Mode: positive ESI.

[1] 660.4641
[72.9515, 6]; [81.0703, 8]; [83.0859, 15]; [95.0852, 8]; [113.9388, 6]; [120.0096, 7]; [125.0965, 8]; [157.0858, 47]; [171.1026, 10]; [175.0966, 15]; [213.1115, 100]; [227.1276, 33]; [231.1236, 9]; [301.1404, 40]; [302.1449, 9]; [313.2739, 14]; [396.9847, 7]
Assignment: Fragments with one fitting formula: 157.0858 C8H13O3+, 125.0965 C8H13O+, 95.0852 C7H11+, 83.0859 C6H11+, 81.0703 C6H9+. Candidate ion formulas, none certain: C33H67NNaO10+, score 0.18. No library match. RT 12.3 min.

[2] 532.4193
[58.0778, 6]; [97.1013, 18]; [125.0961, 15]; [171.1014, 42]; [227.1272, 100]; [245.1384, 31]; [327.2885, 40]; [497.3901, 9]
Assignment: Best ion formula, uncertain: C29H58NO7+. RT 12.4 min.
Annotated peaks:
m/z 327.2885 C20H39O3+
m/z 245.1384 C12H21O5+
m/z 227.1272 C12H19O4+
m/z 171.1014 C9H15O3+
m/z 125.0961 C8H13O+
m/z 97.1013 C7H13+

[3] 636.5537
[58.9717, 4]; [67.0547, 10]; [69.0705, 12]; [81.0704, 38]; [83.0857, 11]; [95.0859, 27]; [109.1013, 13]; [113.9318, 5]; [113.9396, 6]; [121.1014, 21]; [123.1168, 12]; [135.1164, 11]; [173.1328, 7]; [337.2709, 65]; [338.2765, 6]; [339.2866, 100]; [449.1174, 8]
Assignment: Ion formula C39H74NO5+; adduct and structure open. RT 12.8 min.

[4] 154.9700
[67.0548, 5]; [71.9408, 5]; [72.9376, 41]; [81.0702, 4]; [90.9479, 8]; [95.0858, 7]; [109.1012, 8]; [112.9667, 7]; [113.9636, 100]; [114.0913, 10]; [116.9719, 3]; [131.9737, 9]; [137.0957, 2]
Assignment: Reads as inorganic or metal-containing ion. Confidence 0.80. RT 14.2 min.

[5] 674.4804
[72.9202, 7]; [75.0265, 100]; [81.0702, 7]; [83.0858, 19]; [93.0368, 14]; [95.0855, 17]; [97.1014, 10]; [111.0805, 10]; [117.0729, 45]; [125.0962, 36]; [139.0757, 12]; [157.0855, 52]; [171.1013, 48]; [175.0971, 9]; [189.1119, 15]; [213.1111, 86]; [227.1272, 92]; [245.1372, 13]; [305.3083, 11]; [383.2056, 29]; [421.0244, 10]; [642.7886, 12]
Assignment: Fragments with one fitting formula: 139.0757 C8H11O2+, 125.0962 C8H13O+, 111.0805 C7H11O+, 97.1014 C7H13+, 95.0855 C7H11+, 83.0858 C6H11+, 81.0702 C6H9+. No formula scored well. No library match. RT 12.6 min.

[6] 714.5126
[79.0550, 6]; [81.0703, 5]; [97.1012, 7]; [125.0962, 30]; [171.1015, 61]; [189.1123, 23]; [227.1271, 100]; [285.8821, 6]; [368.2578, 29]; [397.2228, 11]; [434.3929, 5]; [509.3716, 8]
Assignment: Candidate ion formulas, none certain: C39H72NO10+, score 0.82. If C39H72NO10+: fragments: 397.2228 C21H33O7+, 368.2578 C24H34NO2+, 227.1271 C12H19O4+, 189.1123 C9H17O4+, 171.1015 C9H15O3+, 125.0962 C8H13O+, 97.1012 C7H13+, 81.0703 C6H9+, 79.0550 C6H7+. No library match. RT 13.0 min.

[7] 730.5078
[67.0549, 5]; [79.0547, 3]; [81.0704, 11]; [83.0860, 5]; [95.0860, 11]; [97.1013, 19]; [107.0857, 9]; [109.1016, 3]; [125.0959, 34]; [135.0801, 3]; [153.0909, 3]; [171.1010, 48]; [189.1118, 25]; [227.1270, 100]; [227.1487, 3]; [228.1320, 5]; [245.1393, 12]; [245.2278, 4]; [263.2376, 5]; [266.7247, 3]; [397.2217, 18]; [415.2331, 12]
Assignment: Likely formula C39H68O11 ([M+NH4]+, ion C39H72NO11+). Confidence 0.83. RT 11.6 min.
Annotated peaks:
m/z 415.2331 C21H35O8+
m/z 397.2217 C21H33O7+
m/z 263.2376 C18H31O+
m/z 245.1393 C12H21O5+
m/z 227.1270 C12H19O4+
m/z 189.1118 C9H17O4+
m/z 171.1010 C9H15O3+
m/z 125.0959 C8H13O+
m/z 107.0857 C8H11+
m/z 97.1013 C7H13+
m/z 95.0860 C7H11+
m/z 83.0860 C6H11+
m/z 81.0704 C6H9+
m/z 67.0549 C5H7+

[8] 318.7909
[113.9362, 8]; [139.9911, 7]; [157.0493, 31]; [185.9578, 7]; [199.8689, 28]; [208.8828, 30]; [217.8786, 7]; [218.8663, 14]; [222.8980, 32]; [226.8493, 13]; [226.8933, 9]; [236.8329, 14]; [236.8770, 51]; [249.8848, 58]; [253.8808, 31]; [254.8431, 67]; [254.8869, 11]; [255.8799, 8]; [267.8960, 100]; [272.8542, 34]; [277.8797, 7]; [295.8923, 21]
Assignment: Reads as inorganic or metal-containing ion. Confidence 0.80. RT 14.6 min.

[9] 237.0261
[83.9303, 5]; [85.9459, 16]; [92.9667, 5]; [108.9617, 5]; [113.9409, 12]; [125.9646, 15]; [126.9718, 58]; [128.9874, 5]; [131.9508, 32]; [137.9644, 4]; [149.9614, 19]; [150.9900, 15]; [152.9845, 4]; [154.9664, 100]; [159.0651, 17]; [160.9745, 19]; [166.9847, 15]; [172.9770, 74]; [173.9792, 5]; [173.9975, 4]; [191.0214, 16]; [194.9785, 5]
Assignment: Reads as inorganic or metal-containing ion. Confidence 0.80. RT 14.2 min.

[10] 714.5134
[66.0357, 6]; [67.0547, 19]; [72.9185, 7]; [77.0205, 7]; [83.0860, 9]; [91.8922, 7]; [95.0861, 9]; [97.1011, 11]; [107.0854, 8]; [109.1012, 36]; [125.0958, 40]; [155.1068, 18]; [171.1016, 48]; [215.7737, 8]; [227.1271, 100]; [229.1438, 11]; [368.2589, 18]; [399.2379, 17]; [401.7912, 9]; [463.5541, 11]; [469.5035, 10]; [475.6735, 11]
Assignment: Candidate ion formulas, none certain: C39H72NO10+, score 0.73. If C39H72NO10+: assigned ions: 399.2379 C21H35O7+, 368.2589 C24H34NO2+, 229.1438 C12H21O4+, 227.1271 C12H19O4+, 171.1016 C9H15O3+, 155.1068 C9H15O2+, 125.0958 C8H13O+, 109.1012 C8H13+, 107.0854 C8H11+, 97.1011 C7H13+, 95.0861 C7H11+, 83.0860 C6H11+, 67.0547 C5H7+. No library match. RT 12.0 min.

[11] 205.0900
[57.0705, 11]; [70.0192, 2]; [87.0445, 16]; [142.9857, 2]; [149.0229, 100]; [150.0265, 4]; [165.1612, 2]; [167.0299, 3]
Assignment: Fragments with one fitting formula: 87.0445 C4H7O2+, 57.0705 C4H9+. No formula scored well. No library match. RT 14.0 min.

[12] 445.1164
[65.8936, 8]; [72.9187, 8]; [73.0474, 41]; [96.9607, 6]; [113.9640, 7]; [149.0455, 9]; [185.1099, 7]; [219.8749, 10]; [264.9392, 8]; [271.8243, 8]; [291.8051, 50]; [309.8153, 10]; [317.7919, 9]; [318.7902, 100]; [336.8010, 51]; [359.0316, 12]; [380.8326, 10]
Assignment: Reads as metal adduct ion. Confidence 0.96. RT 14.4 min.

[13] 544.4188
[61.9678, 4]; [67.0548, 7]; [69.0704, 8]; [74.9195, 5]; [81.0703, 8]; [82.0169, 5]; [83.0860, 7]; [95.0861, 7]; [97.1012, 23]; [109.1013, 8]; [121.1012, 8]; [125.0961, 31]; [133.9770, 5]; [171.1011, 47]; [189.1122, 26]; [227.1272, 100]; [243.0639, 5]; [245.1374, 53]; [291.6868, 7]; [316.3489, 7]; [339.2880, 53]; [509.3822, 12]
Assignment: Best ion formula, uncertain: C30H58NO7+. RT 12.1 min.
Annotated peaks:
m/z 509.3822 C30H53O6+ loss of H2O + NH3
m/z 339.2880 C21H39O3+
m/z 245.1374 C12H21O5+
m/z 227.1272 C12H19O4+
m/z 189.1122 C9H17O4+
m/z 171.1011 C9H15O3+
m/z 125.0961 C8H13O+
m/z 121.1012 C9H13+
m/z 109.1013 C8H13+
m/z 97.1012 C7H13+
m/z 95.0861 C7H11+
m/z 83.0860 C6H11+
m/z 81.0703 C6H9+
m/z 69.0704 C5H9+
m/z 67.0548 C5H7+

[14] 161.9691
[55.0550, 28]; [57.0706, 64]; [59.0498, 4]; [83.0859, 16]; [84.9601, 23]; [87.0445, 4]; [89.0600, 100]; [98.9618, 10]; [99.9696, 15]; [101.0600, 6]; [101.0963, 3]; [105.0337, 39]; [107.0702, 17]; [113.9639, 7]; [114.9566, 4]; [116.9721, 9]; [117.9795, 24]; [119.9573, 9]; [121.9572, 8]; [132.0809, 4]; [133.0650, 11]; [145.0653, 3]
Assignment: Neutral losses: CO2 to 117.9795. No formula scored well. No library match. RT 14.3 min.

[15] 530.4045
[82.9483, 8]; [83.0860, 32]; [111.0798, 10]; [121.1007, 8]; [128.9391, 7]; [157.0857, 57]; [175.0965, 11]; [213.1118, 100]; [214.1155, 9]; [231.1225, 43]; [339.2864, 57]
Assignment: Best ion formula, uncertain: C29H56NO7+. RT 11.8 min.
Annotated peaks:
m/z 231.1225 C11H19O5+
m/z 213.1118 C11H17O4+
m/z 175.0965 C8H15O4+
m/z 157.0857 C8H13O3+
m/z 121.1007 C9H13+
m/z 111.0798 C7H11O+
m/z 83.0860 C6H11+

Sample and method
Organisms in the study include: Bacteria, Fungi
Instrument: Q Exactive Plus
Preparation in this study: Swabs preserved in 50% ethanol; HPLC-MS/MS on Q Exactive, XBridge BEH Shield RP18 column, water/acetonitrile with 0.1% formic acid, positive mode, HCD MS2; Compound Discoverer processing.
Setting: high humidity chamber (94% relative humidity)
Material: building material coupon swab
Title: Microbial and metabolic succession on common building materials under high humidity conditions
